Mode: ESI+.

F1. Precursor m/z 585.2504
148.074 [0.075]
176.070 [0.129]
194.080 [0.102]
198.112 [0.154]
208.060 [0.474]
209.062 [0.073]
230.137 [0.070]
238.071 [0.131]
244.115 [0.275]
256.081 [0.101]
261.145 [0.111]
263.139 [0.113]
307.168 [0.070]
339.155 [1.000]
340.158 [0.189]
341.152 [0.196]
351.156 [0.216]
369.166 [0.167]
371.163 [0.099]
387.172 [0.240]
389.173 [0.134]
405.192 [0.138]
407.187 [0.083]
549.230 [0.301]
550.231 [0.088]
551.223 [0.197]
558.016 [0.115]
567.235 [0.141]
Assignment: Ion C23H41N2O15+, likely [M+H]+ of C23H40N2O15; structure open. Confidence 0.73. It comes off at 1.2 min.
Peak formulas, by exact mass: m/z 551.223 C23H37NO14+•; m/z 549.230 C23H37N2O13+; m/z 407.187 C13H31N2O12+; m/z 405.192 C22H29O7+; m/z 389.173 C20H25N2O6+; m/z 307.168 C21H23O2+; m/z 263.139 C14H19N2O3+; m/z 261.145 C11H21N2O5+; m/z 256.081 C11H14NO6+; m/z 238.071 C11H12NO5+; m/z 230.137 C11H20NO4+; m/z 208.060 C10H10NO4+; m/z 198.112 C10H16NO3+; m/z 194.080 C10H12NO3+; m/z 176.070 C10H10NO2+

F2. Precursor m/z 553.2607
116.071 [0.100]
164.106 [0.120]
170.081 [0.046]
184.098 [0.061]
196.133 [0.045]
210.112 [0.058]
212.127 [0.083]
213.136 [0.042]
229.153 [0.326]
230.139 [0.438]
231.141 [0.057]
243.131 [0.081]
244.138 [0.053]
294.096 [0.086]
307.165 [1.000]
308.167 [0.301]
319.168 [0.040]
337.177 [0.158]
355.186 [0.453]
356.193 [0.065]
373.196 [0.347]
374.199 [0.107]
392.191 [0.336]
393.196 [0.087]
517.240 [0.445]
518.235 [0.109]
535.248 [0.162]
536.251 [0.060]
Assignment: Ion formula probably C23H41N2O13+. Confidence 0.52. It comes off at 1.5 min.
Peak formulas, by exact mass: m/z 535.248 C23H39N2O12+; m/z 517.240 C23H37N2O11+; m/z 392.191 C17H30NO9+; m/z 373.196 C17H29N2O7+; m/z 356.193 C14H30NO9+; m/z 355.186 C17H27N2O6+; m/z 294.096 C14H16NO6+; m/z 230.139 C11H20NO4+; m/z 229.153 C11H21N2O3+; m/z 212.127 C11H18NO3+; m/z 210.112 C11H16NO3+; m/z 196.133 C11H18NO2+; m/z 184.098 C9H14NO3+; m/z 170.081 C8H12NO3+; m/z 164.106 C10H14NO+; m/z 116.071 C5H10NO2+

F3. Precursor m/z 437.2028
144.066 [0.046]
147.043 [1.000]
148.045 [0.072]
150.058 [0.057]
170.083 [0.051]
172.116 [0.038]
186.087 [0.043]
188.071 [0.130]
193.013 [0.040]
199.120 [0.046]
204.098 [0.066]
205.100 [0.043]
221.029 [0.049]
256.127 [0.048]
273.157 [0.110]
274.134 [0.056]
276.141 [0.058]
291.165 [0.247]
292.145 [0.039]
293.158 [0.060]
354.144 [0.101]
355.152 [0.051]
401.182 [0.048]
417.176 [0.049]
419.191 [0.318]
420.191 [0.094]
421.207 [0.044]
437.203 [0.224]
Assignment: Ion formula probably C20H29N4O7+. Confidence 0.69. It comes off at 1.5 min.
Peak formulas, by exact mass: m/z 437.203 C20H29N4O7+ (precursor); m/z 419.191 C20H27N4O6+; m/z 401.182 C20H25N4O5+; m/z 355.152 C16H23N2O7+; m/z 354.144 C19H20N3O4+; m/z 291.165 C11H23N4O5+; m/z 274.134 C18H16N3+; m/z 221.029 C8H5N4O4+; m/z 205.100 C16H13+; m/z 204.098 C7H14N3O4+; m/z 193.013 C9H5O5+; m/z 188.071 C11H10NO2+; m/z 186.087 C7H12N3O3+; m/z 147.043 C9H7O2+; m/z 144.066 C6H10NO3+

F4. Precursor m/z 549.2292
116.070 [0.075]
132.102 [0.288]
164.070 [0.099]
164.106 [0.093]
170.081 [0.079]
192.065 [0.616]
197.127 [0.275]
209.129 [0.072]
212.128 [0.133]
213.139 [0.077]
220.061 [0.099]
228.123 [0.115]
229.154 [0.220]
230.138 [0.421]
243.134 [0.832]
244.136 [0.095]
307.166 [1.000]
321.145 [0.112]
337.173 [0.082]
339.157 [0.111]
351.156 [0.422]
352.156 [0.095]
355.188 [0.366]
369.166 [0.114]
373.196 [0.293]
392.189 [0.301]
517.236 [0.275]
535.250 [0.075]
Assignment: Losses from the precursor: C6H8O6 to 373.196, C6H12O6 to 369.166. Small ions: 132.102 C6H14NO2+, 116.070 C5H10NO2+. Ranked ion formulas (unconfirmed): C23H37N2O13+, score 0.13. It comes off at 1.5 min.

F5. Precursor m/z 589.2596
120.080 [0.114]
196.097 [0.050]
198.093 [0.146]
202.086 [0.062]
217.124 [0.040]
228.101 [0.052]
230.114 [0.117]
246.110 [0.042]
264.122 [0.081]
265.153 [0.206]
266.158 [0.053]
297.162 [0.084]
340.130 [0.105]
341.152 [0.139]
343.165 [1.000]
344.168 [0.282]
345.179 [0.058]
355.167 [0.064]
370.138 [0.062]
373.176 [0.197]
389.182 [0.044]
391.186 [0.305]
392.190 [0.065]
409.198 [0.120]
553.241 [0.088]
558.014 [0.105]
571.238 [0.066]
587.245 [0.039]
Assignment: Ion formula probably C26H41N2O13+. It comes off at 1.6 min.

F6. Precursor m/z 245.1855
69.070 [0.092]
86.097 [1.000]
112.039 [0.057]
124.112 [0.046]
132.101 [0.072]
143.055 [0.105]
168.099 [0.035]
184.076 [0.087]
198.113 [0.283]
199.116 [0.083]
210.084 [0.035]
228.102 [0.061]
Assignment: Ion formula probably C12H25N2O3+. A better scan would help confirm this. Confidence 0.88. It comes off at 1.7 min.
Structure candidates for C12H24N2O3 [M+H]+, most likely first: Leucylleucine, CC(C)CC(N)C(=O)NC(CC(C)C)C(=O)O: 18%; H-Ile-Leu-OH, CCC(C)C(N)C(=O)NC(CC(C)C)C(=O)O: 7%; H-Leu-Ile-OH, CCC(C)C(NC(=O)C(N)CC(C)C)C(=O)O: 5%; Isoleucylisoleucine, CCC(C)C(N)C(=O)NC(C(=O)O)C(C)CC: 5%; none of these: 65%
Peak formulas, by exact mass: m/z 132.101 C6H14NO2+; m/z 124.112 C8H14N+; m/z 112.039 C5H6NO2+; m/z 86.097 C5H12N+; m/z 69.070 C5H9+

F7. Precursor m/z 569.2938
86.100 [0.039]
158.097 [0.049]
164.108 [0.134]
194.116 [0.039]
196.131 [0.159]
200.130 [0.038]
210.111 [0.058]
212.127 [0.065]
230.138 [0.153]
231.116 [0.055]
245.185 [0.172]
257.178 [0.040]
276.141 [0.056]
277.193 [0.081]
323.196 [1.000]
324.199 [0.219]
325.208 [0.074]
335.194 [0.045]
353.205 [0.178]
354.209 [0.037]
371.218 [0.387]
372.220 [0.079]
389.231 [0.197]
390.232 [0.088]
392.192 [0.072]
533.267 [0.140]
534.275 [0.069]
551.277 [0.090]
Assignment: Losses from the precursor: C6H12O6 to 389.231. Small ions: 164.108 C10H14NO+. It comes off at 1.8 min.

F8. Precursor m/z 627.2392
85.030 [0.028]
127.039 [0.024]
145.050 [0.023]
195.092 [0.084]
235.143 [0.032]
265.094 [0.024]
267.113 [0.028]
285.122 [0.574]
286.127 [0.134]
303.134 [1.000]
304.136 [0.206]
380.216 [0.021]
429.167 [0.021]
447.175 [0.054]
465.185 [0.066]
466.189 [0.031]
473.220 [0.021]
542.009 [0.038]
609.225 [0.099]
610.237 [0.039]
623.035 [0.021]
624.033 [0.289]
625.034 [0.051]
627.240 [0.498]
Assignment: Ion formula probably C28H39N2O14+. Confidence 0.80. It comes off at 2.0 min.
Peak formulas, by exact mass: m/z 627.240 C28H39N2O14+ (precursor); m/z 609.225 C28H37N2O13+; m/z 465.185 C22H29N2O9+; m/z 447.175 C22H27N2O8+; m/z 303.134 C16H19N2O4+; m/z 285.122 C16H17N2O3+; m/z 195.092 C13H11N2+

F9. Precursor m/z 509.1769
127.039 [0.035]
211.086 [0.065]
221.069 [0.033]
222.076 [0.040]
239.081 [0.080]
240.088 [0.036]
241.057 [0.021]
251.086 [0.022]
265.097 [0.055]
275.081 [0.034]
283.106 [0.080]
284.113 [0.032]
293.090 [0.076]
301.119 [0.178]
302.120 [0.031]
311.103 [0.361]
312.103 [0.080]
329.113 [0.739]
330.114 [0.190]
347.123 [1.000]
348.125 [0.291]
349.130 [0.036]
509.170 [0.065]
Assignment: Losses from the precursor: C6H10O5 to 347.123, C6H12O6 to 329.113. It comes off at 2.5 min.

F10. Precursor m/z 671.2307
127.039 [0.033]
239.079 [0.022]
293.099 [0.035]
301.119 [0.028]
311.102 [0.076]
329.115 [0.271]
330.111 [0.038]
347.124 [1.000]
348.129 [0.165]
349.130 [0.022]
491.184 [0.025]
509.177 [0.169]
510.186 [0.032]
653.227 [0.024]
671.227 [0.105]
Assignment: Losses from the precursor: C6H10O5 to 509.177, C12H20O10 to 347.124. It comes off at 2.7 min.

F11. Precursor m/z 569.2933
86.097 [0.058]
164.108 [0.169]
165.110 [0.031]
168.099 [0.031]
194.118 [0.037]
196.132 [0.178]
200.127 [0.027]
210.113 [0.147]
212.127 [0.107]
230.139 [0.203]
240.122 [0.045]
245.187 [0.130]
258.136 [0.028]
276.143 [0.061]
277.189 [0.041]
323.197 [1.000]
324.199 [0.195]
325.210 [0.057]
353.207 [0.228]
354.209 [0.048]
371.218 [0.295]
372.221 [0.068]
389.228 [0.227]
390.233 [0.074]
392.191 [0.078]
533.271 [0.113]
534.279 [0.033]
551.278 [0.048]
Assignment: Losses from the precursor: 2 H2O to 533.271, C6H12O6 to 389.228, C12H20O10 to 245.187. Small ions: 164.108 C10H14NO+, 86.097 C5H12N+. It comes off at 2.7 min.

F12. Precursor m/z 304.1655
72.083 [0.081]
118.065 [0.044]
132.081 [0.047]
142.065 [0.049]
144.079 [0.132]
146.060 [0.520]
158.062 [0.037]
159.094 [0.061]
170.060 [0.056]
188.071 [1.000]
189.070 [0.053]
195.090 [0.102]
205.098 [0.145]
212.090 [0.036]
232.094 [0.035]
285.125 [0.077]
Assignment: Tentatively Val-trp, CC(C)C(N)C(=O)NC(Cc1c[nH]c2ccccc12)C(=O)O or a related isomer (C16H21N3O3, [M+H]+). Likely class: Carboxylic acids and derivatives. Confidence 0.62. It comes off at 2.8 min.
Structure candidates for C16H21N3O3 [M+H]+, most likely first: Val-trp, CC(C)C(N)C(=O)NC(Cc1c[nH]c2ccccc12)C(=O)O: 62%; 2-(2-aminopentanoylamino)-3-(1H-indol-3-yl)propanoic acid, CCCC(N)C(=O)NC(Cc1c[nH]c2ccccc12)C(=O)O: 7%; tryptophylvaline, CC(C)C(NC(=O)C(N)Cc1c[nH]c2ccccc12)C(=O)O: 4%; none of these: 27%
Peak formulas, by exact mass: m/z 205.098 C11H13N2O2+; m/z 195.090 C13H11N2+; m/z 189.070 C15H9+; m/z 188.071 C11H10NO2+; m/z 170.060 C11H8NO+; m/z 146.060 C9H8NO+; m/z 142.065 C10H8N+; m/z 132.081 C9H10N+; m/z 118.065 C8H8N+

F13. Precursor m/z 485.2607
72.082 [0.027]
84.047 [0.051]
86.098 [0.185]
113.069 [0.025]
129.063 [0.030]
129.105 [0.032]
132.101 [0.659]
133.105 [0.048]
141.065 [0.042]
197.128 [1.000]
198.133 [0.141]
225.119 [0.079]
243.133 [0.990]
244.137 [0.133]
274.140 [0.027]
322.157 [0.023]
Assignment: Ion formula probably C22H37N4O8+. Confidence 0.90. It comes off at 2.9 min.
Peak formulas, by exact mass: m/z 243.133 C11H19N2O4+; m/z 225.119 C6H17N4O5+; m/z 197.128 C10H17N2O2+; m/z 141.065 C6H9N2O2+; m/z 132.101 C6H14NO2+

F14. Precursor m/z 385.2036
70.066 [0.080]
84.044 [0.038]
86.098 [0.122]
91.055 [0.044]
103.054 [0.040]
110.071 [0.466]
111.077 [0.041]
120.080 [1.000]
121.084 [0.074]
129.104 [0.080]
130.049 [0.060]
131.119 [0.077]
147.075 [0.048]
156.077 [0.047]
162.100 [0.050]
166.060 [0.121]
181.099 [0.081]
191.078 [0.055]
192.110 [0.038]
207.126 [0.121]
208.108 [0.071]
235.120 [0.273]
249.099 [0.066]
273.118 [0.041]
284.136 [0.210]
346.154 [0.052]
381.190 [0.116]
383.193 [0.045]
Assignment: Small ions: 120.080 C8H10N+, 70.066 C4H8N+. Often a marker: 120.080 (phenylalanine immonium); isomers are possible. It comes off at 2.9 min.

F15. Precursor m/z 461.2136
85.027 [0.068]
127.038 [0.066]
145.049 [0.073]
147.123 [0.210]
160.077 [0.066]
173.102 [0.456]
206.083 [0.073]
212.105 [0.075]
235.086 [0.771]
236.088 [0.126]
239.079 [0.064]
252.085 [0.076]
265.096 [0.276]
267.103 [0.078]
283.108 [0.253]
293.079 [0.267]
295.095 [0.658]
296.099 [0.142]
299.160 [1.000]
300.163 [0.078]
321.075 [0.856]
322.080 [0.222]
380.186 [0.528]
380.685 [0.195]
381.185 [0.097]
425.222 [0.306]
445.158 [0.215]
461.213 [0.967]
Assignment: Losses from the precursor: C6H10O5 to 299.160. Ranked ion formulas (unconfirmed): C21H29N6O6+, score 0.51. Top candidate: [M+H]+ of C21H28N6O6. If C21H29N6O6+: peaks explained: 381.185 C16H25N6O5+, 283.108 C16H15N2O3+, 267.103 C6H15N6O6+, 235.086 C15H11N2O+, 173.102 C6H13N4O2+, 160.077 C10H10NO+, 147.123 C5H15N4O+, 145.049 C6H9O4+, 127.038 C6H7O3+. It comes off at 3.0 min.

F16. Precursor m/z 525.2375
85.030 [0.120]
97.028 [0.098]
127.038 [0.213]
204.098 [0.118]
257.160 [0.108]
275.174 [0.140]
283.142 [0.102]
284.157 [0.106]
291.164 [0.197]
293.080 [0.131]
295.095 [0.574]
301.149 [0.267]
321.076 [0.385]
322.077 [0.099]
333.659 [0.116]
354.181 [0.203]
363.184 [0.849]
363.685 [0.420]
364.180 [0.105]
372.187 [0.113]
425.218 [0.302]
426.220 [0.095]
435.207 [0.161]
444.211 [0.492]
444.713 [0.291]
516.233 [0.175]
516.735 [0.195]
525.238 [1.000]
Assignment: Losses from the precursor: C6H10O5 to 363.184. It comes off at 3.1 min.

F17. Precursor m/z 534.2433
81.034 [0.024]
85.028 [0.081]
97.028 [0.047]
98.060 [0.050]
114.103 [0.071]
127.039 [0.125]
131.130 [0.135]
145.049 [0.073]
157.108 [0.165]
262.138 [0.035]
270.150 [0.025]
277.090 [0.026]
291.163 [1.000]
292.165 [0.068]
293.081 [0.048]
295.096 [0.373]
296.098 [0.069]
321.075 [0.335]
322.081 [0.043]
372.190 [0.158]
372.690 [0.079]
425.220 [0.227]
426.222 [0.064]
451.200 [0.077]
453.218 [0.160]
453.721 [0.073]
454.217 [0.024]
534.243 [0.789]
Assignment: Losses from the precursor: C6H10O5 to 372.190. Small ions: 157.108 C6H13N4O+, 131.130 C5H15N4+, 85.028 C4H5O2+. It comes off at 3.1 min.

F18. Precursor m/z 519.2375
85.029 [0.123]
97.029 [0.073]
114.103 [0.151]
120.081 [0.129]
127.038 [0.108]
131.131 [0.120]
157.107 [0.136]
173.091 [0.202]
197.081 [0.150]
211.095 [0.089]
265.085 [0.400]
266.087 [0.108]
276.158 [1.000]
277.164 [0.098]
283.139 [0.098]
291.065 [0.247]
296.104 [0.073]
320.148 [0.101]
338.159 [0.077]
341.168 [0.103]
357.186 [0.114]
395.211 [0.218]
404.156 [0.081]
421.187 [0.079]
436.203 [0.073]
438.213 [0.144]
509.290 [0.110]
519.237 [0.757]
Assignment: Losses from the precursor: C6H10O5 to 357.186. Small ions: 120.081 C8H10N+, 85.029 C4H5O2+. It comes off at 3.1 min.

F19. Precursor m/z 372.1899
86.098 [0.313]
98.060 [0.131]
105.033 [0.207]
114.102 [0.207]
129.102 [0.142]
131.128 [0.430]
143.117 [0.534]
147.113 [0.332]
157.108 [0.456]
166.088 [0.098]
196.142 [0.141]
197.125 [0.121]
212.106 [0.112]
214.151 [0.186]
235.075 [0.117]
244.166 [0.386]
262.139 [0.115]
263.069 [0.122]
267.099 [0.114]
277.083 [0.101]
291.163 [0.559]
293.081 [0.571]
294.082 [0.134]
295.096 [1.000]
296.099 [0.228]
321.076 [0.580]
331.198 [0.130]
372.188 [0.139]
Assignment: Small ions: 157.108 C6H13N4O+, 131.128 C5H15N4+, 114.102 C5H12N3+, 98.060 C5H8NO+. It comes off at 3.2 min.

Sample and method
Source given for the study: food metagenome
MS platform: maXis
Study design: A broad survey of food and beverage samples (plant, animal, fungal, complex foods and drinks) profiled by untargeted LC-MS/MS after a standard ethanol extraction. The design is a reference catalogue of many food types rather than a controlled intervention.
Sample: material: beverage; food category: beverage_alcoholic; method: C18 reverse phase UHPLC, ESI positive, Bruker maXis impact HD; setting: liquid; extract: ethanol-water (9:1)
Title: GFOP - Food - Beverage - Data set 1
Keywords: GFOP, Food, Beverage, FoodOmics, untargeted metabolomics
